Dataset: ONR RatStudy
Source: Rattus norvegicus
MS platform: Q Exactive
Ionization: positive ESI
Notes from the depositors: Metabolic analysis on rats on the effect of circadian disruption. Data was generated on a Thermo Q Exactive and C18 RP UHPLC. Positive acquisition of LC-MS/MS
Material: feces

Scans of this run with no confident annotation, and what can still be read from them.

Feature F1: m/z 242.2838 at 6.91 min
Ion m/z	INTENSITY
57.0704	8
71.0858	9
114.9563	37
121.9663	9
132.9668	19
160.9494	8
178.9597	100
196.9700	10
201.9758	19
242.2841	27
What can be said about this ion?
The ion is C16H36N+. This scan alone may not settle the call. Much of the strong signal is not assigned to this ion.

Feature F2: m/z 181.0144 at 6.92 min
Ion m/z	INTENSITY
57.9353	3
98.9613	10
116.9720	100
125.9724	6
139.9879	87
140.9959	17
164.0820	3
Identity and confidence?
Likely inorganic or metal-containing ion. Confidence 0.80.

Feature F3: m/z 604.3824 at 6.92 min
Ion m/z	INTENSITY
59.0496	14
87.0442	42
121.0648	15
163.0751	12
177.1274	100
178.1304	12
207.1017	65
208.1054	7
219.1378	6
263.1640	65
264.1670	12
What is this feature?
Likely Cc1cc(CCC(=O)OCCOCCOCCOC(=O)CCc2cc(C)c(O)c(C(C)(C)C)c2)cc(C(C)(C)C)c1O (C34H50O8, [M+NH4]+). Class: Benzene and substituted derivatives. Confidence 0.85.
Peaks:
- 263.1640 C16H23O3+ (*CCOC(=O)CCc1cc(C)c(O)c(C(C)(C)C)c1)
- 219.1378 C14H19O2+ (*C(=O)CCc1cc(C)c(O)c(C(C)(C)C)c1)
- 207.1017 C12H15O3+
- 177.1274 C12H17O+ (*Cc1cc(C)c(O)c(C(C)(C)C)c1)
- 163.0751 C10H11O2+
- 121.0648 C8H9O+
- 87.0442 C4H7O2+
- 59.0496 C3H7O+
Structure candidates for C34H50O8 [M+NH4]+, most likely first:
- Cc1cc(CCC(=O)OCCOCCOCCOC(=O)CCc2cc(C)c(O)c(C(C)(C)C)c2)cc(C(C)(C)C)c1O 85%
- other 15%

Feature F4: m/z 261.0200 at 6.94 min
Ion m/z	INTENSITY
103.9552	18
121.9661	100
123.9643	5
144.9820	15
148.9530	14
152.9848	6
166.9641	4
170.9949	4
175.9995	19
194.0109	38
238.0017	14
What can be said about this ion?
Reads as iron adduct ion (FeC12H13O3+). Confidence 0.72.

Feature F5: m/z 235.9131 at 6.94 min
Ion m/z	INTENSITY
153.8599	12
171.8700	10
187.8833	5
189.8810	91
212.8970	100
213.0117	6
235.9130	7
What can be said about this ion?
Likely inorganic or metal-containing ion. Confidence 0.80.

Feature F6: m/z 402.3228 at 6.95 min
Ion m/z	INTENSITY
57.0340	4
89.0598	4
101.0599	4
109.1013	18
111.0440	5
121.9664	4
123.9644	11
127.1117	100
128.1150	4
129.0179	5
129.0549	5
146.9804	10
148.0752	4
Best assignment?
C22H44NO5+; most likely C22H40O5 as [M+NH4]+. No structure assigned. Confidence 0.83.
Peaks:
- 129.0549 C6H9O3+
- 129.0179 C5H5O4+
- 127.1117 C8H15O+
- 111.0440 C6H7O2+
- 109.1013 C8H13+
- 57.0340 C3H5O+

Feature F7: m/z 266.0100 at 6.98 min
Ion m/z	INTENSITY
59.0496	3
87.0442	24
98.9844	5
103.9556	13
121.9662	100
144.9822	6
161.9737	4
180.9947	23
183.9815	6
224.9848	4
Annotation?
Likely inorganic or metal-containing ion. Confidence 0.80.

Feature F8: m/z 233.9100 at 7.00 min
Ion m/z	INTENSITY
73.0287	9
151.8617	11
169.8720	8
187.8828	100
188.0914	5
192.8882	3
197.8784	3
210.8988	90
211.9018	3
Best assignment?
Likely inorganic or metal-containing ion. Confidence 0.80.
